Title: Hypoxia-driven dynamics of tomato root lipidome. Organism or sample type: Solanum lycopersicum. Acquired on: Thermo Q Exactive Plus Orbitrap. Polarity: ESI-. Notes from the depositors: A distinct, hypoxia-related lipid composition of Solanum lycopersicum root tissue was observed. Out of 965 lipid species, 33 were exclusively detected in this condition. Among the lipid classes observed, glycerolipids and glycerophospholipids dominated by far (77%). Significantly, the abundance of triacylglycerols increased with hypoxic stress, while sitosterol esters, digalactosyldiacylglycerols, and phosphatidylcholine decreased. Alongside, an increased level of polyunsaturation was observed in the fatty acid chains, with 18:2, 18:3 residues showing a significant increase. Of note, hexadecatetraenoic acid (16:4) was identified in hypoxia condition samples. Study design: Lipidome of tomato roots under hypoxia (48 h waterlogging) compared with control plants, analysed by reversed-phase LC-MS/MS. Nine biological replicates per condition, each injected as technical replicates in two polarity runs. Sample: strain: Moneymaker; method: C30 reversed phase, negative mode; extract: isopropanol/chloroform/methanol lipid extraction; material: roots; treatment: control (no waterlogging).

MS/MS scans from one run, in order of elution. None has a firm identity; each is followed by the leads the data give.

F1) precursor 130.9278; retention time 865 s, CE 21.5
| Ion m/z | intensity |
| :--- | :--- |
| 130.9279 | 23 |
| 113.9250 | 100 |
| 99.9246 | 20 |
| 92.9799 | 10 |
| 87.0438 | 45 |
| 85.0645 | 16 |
Reads as inorganic or metal-containing ion. The spectrum may be mixed.

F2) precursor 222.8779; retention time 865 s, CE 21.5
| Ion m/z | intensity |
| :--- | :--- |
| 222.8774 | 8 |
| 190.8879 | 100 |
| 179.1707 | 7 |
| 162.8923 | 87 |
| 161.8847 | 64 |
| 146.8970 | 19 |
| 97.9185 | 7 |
Reads as inorganic or metal-containing ion.

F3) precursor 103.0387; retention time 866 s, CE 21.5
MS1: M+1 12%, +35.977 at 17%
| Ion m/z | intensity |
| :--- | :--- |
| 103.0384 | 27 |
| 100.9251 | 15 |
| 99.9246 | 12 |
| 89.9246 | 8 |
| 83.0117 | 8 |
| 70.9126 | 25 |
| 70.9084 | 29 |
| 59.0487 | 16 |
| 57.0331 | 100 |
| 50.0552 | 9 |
Neutral losses: CO2 to 59.0487, CH2O2 to 57.0331.

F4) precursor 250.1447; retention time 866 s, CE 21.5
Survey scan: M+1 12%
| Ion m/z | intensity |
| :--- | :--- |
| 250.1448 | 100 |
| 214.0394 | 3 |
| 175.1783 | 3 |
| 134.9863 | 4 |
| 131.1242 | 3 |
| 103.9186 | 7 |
Reads as inorganic or metal-containing ion. This scan alone may not settle the call.

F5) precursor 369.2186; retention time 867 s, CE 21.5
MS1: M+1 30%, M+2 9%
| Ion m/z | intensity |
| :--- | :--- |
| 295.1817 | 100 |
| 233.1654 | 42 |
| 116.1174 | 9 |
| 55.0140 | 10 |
Best ion formula, uncertain: C22H29N2O3-.

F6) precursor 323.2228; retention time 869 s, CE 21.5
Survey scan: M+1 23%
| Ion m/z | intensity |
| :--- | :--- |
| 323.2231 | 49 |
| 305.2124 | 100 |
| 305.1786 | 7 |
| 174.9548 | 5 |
Neutral losses: H2O to 305.2124. Likely formula C19H32O4 ([M-H]-, ion C19H31O4-). This scan alone may not settle the call.

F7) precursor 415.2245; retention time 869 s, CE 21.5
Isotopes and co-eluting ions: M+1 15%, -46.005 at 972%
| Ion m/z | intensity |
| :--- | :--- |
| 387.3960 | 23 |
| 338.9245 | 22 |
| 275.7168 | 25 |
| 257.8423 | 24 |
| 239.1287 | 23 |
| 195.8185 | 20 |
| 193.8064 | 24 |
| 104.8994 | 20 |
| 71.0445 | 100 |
Best ion formula, uncertain: C23H31N2O5-. This ion alone may not settle the call. Some main peaks are unassigned, so the spectrum may be mixed.

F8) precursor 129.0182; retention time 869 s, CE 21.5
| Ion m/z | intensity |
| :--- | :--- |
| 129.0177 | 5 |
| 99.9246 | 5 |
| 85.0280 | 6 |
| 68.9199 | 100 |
Reads as inorganic or metal-containing ion. The spectrum may be mixed.

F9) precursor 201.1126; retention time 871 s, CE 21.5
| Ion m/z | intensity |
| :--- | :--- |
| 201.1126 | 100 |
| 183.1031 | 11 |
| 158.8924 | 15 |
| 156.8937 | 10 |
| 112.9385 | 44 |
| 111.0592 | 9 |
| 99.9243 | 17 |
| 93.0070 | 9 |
Best ion formula, uncertain: C10H17O4-. This scan alone may not settle the call. The spectrum may be mixed.

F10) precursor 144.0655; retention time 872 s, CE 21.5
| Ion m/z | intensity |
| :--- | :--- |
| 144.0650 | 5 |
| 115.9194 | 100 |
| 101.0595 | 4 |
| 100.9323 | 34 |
Reads as inorganic or metal-containing ion.

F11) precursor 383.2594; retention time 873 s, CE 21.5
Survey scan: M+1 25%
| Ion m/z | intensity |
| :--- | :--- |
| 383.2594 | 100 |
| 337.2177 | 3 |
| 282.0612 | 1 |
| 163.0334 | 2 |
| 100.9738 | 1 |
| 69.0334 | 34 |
Best ion formula, uncertain: C25H35O3-. This scan alone may not settle the call.

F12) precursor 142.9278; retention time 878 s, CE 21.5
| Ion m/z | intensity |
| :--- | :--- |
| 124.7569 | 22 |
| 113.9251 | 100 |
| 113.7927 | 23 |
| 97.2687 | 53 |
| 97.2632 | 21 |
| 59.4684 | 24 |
Reads as inorganic or metal-containing ion. This scan alone may not settle the call.

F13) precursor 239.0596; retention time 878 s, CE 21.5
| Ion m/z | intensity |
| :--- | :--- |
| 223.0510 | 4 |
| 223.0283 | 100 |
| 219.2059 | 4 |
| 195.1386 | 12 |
Formula candidates: C8H15O6S- (42% of fragment height); C11H12ClN2O2- (42% of fragment height).

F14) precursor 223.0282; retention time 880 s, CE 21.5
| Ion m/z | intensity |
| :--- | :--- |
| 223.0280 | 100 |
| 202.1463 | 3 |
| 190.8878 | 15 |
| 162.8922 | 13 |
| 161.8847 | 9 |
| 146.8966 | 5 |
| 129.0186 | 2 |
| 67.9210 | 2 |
Reads as inorganic or metal-containing ion. The spectrum may be mixed.

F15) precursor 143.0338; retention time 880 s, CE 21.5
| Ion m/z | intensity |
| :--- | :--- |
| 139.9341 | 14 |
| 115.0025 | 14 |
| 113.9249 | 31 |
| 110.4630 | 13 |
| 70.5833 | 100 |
Reads as inorganic or metal-containing ion. This scan alone may not settle the call. The spectrum may be mixed.

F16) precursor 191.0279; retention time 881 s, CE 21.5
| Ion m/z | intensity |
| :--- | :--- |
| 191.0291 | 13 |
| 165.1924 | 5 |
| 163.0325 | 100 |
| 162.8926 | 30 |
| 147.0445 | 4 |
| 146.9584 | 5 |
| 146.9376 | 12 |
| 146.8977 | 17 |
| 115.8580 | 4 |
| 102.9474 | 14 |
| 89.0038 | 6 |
Reads as inorganic or metal-containing ion. The spectrum may be mixed.

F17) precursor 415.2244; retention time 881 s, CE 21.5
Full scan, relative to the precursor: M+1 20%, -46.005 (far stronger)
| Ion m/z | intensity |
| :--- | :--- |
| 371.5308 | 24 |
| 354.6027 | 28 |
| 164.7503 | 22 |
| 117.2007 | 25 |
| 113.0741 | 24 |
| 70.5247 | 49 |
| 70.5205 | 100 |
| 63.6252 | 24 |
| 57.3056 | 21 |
Best ion formula, uncertain: C23H31N2O5-. This ion alone may not settle the call. Some main peaks are unassigned, so the spectrum may be mixed.

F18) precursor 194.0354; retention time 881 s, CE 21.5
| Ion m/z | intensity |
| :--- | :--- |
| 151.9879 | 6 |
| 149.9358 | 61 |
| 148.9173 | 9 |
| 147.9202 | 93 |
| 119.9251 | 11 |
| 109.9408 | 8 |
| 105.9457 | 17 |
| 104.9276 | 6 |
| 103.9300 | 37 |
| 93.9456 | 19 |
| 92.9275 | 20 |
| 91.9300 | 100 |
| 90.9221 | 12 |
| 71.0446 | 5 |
Reads as inorganic or metal-containing ion. The spectrum may be mixed.

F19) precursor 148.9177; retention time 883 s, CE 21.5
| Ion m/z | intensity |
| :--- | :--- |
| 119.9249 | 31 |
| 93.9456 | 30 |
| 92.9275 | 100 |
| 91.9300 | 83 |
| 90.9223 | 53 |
Reads as inorganic or metal-containing ion. The spectrum may be mixed.

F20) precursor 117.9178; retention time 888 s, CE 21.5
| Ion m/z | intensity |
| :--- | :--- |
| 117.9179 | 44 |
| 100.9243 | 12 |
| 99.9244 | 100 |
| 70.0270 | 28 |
Reads as inorganic or metal-containing ion. This scan alone may not settle the call. The spectrum may be mixed.

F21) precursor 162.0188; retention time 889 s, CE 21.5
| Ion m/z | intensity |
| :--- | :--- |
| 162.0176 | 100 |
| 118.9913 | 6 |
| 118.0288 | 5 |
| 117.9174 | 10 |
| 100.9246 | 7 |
Reads as inorganic or metal-containing ion. This scan alone may not settle the call. The spectrum may be mixed.

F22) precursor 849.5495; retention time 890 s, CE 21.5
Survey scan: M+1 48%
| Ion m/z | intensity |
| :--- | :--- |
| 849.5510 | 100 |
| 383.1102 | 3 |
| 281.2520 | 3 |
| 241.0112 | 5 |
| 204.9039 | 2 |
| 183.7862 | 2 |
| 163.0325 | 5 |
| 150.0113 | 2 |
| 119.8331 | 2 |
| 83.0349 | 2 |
Likely the lipid PI 35:1 (C44H83O13P, [M-H]-). This scan alone may not settle the call.

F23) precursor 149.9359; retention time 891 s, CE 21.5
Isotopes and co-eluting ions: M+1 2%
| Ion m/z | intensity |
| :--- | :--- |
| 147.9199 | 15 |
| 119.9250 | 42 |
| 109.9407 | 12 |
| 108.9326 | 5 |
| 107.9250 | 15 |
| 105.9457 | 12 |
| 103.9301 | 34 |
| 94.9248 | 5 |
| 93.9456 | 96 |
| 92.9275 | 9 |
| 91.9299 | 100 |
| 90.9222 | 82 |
Reads as inorganic or metal-containing ion.

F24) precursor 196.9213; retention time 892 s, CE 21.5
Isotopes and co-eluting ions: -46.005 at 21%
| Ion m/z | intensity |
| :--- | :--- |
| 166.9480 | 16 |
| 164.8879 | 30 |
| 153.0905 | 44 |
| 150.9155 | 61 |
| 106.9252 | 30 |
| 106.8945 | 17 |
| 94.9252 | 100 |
Reads as inorganic or metal-containing ion.

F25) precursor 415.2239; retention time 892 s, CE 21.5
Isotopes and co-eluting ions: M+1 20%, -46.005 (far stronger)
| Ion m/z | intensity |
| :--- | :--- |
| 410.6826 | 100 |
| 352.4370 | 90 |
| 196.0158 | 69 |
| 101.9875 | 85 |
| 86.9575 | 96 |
Best ion formula, uncertain: C23H31N2O5-. This scan alone may not settle the call. Some main peaks are unassigned, so the spectrum may be mixed.

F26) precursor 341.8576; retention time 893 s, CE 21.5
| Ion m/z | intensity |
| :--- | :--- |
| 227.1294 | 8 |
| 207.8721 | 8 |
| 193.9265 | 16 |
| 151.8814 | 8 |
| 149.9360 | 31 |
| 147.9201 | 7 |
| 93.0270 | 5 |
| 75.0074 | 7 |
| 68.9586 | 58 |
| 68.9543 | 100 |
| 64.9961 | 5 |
Reads as inorganic or metal-containing ion.

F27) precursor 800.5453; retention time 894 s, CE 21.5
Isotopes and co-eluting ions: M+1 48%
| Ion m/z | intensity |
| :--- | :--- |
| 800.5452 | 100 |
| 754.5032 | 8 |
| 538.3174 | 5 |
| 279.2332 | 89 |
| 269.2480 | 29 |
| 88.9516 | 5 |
Likely the lipid PS 37:2 (C43H80NO10P, [M-H]-).

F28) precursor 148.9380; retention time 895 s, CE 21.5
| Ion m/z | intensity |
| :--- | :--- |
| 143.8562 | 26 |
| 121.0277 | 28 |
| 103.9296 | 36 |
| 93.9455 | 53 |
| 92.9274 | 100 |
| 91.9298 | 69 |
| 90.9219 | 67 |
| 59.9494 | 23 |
Reads as inorganic or metal-containing ion. The spectrum may be mixed.

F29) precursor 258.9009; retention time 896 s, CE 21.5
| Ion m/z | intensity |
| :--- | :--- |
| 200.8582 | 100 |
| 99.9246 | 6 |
Reads as inorganic or metal-containing ion.
